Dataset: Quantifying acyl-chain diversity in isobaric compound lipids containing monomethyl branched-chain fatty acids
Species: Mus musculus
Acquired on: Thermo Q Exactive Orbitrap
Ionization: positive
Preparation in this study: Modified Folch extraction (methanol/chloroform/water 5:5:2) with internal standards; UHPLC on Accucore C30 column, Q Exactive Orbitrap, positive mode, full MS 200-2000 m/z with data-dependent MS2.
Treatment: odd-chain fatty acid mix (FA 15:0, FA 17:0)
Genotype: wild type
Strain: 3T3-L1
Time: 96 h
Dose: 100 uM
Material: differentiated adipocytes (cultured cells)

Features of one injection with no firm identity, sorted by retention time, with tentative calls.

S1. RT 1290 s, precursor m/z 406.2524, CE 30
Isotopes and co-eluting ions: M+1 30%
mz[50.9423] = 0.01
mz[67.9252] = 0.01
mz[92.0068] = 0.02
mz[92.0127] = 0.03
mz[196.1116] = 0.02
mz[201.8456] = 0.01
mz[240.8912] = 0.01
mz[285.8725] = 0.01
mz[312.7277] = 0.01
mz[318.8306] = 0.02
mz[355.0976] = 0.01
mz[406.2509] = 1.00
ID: Best ion formula, uncertain: C30H32N+. This scan alone may not settle the call.

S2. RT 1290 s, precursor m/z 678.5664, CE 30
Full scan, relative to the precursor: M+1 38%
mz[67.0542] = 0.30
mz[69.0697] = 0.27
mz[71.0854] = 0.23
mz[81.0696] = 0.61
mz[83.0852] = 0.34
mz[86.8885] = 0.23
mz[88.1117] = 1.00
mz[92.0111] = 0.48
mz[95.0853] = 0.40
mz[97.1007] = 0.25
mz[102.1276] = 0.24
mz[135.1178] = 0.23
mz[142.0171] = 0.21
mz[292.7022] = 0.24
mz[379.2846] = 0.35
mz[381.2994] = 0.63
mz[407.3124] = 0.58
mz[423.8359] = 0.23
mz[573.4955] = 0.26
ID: Best ion formula, uncertain: C41H76NO6+.
Ranked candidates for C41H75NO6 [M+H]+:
- CCCCCCC=CCOC(=O)CCCCCCCC(CCCCCCCC(=O)OCC=CCCCCCC)OC(=O)CCCN(C)C 0.13
- something else 0.87
Peak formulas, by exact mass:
- 67.0542 C5H7+
- 69.0697 C5H9+
- 71.0854 C5H11+
- 81.0696 C6H9+
- 83.0852 C6H11+
- 88.1117 C5H14N+
- 95.0853 C7H11+
- 97.1007 C7H13+
- 102.1276 C6H16N+
- 379.2846 C23H39O4+
- 381.2994 C23H41O4+

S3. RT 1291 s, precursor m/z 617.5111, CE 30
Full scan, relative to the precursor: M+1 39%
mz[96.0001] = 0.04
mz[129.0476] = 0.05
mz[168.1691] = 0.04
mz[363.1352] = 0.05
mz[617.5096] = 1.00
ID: The ion is C37H70NaO5+. Another ion of the same compound would help confirm this.

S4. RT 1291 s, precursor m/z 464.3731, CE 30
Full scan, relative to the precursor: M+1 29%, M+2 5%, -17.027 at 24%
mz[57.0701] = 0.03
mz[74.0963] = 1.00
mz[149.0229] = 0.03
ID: Best ion formula, uncertain: C28H50NO4+.
Peak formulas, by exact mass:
- 74.0963 C4H12N+

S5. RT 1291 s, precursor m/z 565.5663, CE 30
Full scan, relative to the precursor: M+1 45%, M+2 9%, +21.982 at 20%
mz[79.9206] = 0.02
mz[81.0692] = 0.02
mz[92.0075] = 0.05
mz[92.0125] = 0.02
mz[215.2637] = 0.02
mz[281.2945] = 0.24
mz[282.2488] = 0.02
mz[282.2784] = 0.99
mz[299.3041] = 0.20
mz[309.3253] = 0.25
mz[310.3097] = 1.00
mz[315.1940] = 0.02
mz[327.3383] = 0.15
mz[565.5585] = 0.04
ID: [M+H]+ of C36H72N2O2; a weak lead is N-[2-(hexadecanoylamino)ethyl]octadecanamide, CCCCCCCCCCCCCCCCCC(=O)NCCNC(=O)CCCCCCCCCCCCCCC or something close to it. Likely class: Fatty Acyls.
Ranked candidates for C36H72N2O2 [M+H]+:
- N-[2-(hexadecanoylamino)ethyl]octadecanamide, CCCCCCCCCCCCCCCCCC(=O)NCCNC(=O)CCCCCCCCCCCCCCC 0.64
- something else 0.36
Peak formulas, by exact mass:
- 281.2945 C18H37N2+
- 282.2784 C18H36NO+
- 299.3041 C18H39N2O+
- 309.3253 C20H41N2+
- 310.3097 C20H40NO+
- 565.5585 C36H73N2O2+ precursor

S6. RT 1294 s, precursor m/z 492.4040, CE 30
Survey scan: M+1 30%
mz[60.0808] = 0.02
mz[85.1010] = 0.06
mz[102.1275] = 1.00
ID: Best ion formula, uncertain: C30H54NO4+.
Peak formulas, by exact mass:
- 85.1010 C6H13+

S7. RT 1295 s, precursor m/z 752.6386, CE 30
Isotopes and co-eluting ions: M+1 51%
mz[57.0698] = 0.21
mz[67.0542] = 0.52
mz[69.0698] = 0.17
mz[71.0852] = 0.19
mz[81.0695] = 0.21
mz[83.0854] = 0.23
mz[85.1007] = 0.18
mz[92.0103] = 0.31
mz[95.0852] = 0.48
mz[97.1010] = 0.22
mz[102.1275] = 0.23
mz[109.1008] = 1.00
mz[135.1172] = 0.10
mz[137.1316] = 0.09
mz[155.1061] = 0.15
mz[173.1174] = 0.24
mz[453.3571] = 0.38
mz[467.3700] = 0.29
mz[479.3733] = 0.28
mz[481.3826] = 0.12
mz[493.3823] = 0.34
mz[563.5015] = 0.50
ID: Best ion formula, uncertain: C45H86NO7+. Likely class: Glycerolipids.
Peak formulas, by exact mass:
- 57.0698 C4H9+
- 67.0542 C5H7+
- 69.0698 C5H9+
- 71.0852 C5H11+
- 81.0695 C6H9+
- 83.0854 C6H11+
- 85.1007 C6H13+
- 95.0852 C7H11+
- 97.1010 C7H13+
- 109.1008 C8H13+
- 135.1172 C10H15+
- 137.1316 C10H17+
- 155.1061 C9H15O2+
- 173.1174 C9H17O3+
- 453.3571 C27H49O5+
- 479.3733 C29H51O5+
- 563.5015 C36H67O4+

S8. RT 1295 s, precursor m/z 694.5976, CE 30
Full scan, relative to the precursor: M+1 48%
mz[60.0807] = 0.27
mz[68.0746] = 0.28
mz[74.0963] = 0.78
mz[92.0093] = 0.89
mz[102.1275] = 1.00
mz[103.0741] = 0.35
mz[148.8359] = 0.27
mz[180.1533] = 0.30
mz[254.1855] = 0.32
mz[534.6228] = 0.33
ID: Best ion formula, uncertain: C42H80NO6+. This scan alone may not settle the call.
Peak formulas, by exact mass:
- 103.0741 C5H11O2+

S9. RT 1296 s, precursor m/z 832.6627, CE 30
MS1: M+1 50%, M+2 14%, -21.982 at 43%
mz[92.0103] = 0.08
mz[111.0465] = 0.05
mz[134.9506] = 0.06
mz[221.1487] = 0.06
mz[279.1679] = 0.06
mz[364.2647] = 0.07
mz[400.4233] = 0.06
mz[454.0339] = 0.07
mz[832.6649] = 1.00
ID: The ion is C48H91NNaO8+. Another ion of the same compound would help confirm this.

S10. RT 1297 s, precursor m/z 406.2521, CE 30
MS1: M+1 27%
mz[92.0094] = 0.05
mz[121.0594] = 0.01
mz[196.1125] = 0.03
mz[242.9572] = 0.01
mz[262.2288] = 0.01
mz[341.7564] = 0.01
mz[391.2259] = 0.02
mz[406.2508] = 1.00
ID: Best ion formula, uncertain: C30H32N+.

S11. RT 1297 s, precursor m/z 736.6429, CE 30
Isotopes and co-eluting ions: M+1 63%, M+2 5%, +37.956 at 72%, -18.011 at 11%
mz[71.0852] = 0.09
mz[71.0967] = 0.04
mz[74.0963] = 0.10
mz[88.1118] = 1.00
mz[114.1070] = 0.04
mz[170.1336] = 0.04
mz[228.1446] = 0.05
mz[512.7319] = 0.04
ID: Best ion formula, uncertain: C45H86NO6+. This scan alone may not settle the call.
Peak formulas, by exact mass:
- 71.0852 C5H11+

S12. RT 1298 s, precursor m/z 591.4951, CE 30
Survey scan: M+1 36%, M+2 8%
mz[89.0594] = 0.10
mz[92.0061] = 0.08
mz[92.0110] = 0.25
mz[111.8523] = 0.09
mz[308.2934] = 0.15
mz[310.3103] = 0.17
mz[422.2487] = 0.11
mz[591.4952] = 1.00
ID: The ion is C35H68NaO5+. Another ion of the same compound would help confirm this.

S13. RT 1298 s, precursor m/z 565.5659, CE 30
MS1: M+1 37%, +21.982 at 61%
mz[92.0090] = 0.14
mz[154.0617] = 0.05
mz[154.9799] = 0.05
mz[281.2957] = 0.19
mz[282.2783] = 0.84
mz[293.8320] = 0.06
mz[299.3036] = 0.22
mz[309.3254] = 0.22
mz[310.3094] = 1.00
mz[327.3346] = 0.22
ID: [M+H]+ of C36H72N2O2; a weak lead is N-[2-(hexadecanoylamino)ethyl]octadecanamide, CCCCCCCCCCCCCCCCCC(=O)NCCNC(=O)CCCCCCCCCCCCCCC or something close to it.
Ranked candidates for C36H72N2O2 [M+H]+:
- N-[2-(hexadecanoylamino)ethyl]octadecanamide, CCCCCCCCCCCCCCCCCC(=O)NCCNC(=O)CCCCCCCCCCCCCCC 0.63
- something else 0.37
Peak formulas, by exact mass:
- 282.2783 C18H36NO+
- 309.3254 C20H41N2+
- 310.3094 C20H40NO+

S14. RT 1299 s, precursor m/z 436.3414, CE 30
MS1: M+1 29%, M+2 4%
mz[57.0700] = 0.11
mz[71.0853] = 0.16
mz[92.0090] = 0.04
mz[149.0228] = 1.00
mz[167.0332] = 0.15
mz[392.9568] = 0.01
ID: Ion C26H46NO4+, likely [M+NH4]+ of C26H42O4; structure open.
Ranked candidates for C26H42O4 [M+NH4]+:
- Dinonyl phthalate, CCCCCCCCCOC(=O)c1ccccc1C(=O)OCCCCCCCCC 0.11
- Octyl decyl phthalate, CCCCCCCCCCOC(=O)c1ccccc1C(=O)OCCCCCCCC 0.05
- 1-O-heptyl 2-O-undecyl benzene-1,2-dicarboxylate, CCCCCCCCCCCOC(=O)c1ccccc1C(=O)OCCCCCCC 0.04
- bis(2-ethylheptyl) benzene-1,2-dicarboxylate, CCCCCC(CC)COC(=O)c1ccccc1C(=O)OCC(CC)CCCCC 0.03
- something else 0.77
Peak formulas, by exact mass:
- 57.0700 C4H9+
- 71.0853 C5H11+
- 149.0228 C8H5O3+
- 167.0332 C8H7O4+

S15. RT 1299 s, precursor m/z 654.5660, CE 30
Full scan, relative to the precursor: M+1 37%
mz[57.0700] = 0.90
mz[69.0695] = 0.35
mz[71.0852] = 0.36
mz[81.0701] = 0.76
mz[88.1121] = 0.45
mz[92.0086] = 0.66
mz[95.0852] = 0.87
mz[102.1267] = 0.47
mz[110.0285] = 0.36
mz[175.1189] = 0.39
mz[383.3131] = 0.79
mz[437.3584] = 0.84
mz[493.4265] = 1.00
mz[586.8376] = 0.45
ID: Best ion formula, uncertain: C39H76NO6+.
Peak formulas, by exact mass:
- 57.0700 C4H9+
- 69.0695 C5H9+
- 71.0852 C5H11+
- 81.0701 C6H9+
- 95.0852 C7H11+

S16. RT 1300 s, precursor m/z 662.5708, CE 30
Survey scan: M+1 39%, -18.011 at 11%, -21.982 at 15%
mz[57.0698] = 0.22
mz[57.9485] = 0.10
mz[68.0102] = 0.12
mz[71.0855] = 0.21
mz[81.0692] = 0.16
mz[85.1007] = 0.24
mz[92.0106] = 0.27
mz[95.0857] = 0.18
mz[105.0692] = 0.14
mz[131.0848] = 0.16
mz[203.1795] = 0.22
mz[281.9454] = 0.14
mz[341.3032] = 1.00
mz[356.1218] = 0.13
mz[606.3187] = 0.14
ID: Best ion formula, uncertain: C41H76NO5+.
Peak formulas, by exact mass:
- 57.0698 C4H9+
- 71.0855 C5H11+
- 81.0692 C6H9+
- 85.1007 C6H13+
- 95.0857 C7H11+
- 105.0692 C8H9+
- 131.0848 C10H11+
- 203.1795 C15H23+
- 341.3032 C21H41O3+

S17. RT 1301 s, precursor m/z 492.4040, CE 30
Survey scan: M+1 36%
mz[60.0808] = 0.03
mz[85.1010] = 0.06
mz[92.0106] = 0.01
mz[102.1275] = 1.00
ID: Best ion formula, uncertain: C30H54NO4+.
Peak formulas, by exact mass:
- 85.1010 C6H13+

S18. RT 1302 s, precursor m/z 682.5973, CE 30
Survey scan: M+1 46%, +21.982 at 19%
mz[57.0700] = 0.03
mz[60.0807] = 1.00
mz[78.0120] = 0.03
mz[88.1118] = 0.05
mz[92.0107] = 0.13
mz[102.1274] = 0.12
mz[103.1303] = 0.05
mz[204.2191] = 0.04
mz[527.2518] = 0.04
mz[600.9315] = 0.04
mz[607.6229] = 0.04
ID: Tentative formulas, best first: C41H80NO6+ (63% of fragment height). Small ions: 102.1274 C6H16N+, 60.0807 C3H10N+.

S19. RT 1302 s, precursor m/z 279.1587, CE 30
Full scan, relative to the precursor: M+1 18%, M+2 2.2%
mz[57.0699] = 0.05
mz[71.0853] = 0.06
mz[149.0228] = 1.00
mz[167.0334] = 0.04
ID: Tentatively MEHP, CCCCC(CC)COC(=O)c1ccccc1C(=O)O (C16H22O4, [M+H]+). Likely class: Benzene and substituted derivatives.
Ranked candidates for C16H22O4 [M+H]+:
- MEHP, CCCCC(CC)COC(=O)c1ccccc1C(=O)O 0.66
- Octyl hydrogen phthalate, CCCCCCCCOC(=O)c1ccccc1C(=O)O 0.04
- something else 0.30
Peak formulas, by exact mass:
- 57.0699 C4H9+
- 71.0853 C5H11+
- 149.0228 C8H5O3+

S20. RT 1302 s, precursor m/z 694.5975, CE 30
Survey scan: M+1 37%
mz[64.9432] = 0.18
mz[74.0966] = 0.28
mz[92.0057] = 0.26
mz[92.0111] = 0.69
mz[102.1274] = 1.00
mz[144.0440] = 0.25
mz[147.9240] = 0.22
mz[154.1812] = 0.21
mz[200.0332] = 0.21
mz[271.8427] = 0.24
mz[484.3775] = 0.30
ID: Small ions: 102.1274 C6H16N+, 74.0966 C4H12N+.

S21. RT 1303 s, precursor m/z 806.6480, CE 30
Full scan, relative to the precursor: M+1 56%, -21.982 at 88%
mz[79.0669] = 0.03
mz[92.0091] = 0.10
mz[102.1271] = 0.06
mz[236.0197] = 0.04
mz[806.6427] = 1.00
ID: The ion is C46H89NNaO8+. Another ion of the same compound would help confirm this.

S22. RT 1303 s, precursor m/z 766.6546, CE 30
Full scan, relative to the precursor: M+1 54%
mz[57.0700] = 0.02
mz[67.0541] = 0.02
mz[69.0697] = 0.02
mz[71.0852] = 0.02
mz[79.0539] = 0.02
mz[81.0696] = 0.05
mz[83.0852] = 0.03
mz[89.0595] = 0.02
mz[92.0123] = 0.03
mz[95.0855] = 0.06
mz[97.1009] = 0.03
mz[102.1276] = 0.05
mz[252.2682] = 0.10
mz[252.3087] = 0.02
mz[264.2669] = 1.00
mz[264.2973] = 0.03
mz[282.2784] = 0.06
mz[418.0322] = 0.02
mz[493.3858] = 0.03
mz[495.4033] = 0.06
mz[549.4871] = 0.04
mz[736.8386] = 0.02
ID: Likely the lipid HexCer 40:1;O2 (C46H89NO8, [M+H-H2O]+).
Peak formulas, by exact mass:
- 81.0696 C6H9+
- 95.0855 C7H11+
- 102.1276 C6H16N+
- 252.2682 C17H34N+
- 264.2669 C18H34N+
- 282.2784 C18H36NO+
- 495.4033 C30H55O5+
